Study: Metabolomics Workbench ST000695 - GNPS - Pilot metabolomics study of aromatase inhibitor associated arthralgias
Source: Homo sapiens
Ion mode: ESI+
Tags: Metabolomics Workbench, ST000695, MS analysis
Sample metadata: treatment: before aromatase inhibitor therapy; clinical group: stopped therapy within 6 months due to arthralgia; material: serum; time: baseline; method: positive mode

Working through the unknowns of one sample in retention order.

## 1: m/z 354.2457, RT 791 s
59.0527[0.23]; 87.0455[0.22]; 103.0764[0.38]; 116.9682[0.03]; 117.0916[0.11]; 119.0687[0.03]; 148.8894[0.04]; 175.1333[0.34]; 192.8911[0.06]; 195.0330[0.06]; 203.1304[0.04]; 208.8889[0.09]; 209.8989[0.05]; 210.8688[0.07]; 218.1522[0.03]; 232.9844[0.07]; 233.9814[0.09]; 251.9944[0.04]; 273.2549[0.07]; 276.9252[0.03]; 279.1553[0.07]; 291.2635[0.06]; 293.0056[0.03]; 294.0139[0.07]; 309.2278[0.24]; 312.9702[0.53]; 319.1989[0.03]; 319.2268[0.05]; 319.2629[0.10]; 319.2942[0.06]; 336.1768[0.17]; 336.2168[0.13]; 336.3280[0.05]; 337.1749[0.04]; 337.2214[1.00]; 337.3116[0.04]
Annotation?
Losses from the precursor: NH3 to 337.2214. Low-mass fragments fit 117.0916 C6H13O2+, 103.0764 C5H11O2+.

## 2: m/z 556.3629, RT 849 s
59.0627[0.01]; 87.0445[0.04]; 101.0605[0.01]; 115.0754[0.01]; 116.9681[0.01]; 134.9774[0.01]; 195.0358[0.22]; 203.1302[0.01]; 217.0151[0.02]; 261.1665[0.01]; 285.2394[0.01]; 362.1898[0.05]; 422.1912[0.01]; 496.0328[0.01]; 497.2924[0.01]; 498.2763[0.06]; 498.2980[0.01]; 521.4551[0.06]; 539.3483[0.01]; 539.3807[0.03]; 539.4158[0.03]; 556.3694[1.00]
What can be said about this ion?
Low-mass fragments fit 101.0605 C5H9O2+, 87.0445 C4H7O2+.

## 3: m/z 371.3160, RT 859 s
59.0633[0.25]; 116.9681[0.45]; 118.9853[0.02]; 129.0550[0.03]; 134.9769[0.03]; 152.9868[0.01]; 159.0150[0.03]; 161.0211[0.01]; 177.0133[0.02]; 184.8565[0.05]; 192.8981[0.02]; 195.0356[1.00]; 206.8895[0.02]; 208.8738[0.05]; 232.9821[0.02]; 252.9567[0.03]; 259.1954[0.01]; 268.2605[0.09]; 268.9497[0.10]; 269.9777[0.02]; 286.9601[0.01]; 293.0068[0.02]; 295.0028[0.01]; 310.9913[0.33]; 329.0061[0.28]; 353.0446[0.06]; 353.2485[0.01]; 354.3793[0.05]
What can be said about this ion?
Tentative composition C22H43O4+. The call may need more than this one scan. Some main peaks are unassigned, so the spectrum may be mixed.

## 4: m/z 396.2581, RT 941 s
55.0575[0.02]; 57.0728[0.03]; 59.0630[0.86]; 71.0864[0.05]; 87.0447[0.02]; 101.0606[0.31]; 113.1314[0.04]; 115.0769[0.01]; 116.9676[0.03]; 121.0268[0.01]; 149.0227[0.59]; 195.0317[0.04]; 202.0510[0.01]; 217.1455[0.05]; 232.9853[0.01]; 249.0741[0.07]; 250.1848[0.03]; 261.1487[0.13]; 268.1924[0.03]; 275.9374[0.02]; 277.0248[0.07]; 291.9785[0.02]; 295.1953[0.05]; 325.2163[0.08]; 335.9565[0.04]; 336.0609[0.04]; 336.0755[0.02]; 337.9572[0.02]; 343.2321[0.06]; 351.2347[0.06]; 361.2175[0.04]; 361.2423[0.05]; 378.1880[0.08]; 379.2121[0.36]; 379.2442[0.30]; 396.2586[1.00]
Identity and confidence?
Low-mass fragments fit 101.0606 C5H9O2+, 71.0864 C5H11+.

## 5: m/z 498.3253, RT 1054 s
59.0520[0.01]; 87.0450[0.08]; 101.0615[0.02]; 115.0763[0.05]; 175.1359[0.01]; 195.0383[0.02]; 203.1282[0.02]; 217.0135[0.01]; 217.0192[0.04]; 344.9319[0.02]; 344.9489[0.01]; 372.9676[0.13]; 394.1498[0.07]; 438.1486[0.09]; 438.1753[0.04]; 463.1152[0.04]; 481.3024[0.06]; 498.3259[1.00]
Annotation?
Losses from the precursor: NH3 to 481.3024. Low-mass fragments fit 115.0763 C6H11O2+, 87.0450 C4H7O2+.

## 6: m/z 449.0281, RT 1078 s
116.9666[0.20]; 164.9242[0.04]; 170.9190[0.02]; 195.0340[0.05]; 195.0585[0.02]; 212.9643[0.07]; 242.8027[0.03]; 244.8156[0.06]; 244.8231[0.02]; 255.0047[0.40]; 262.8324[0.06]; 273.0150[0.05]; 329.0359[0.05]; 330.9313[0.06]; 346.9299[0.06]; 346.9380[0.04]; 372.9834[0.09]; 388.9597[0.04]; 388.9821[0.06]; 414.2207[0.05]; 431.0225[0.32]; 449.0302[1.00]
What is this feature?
Likely inorganic or metal-containing ion.
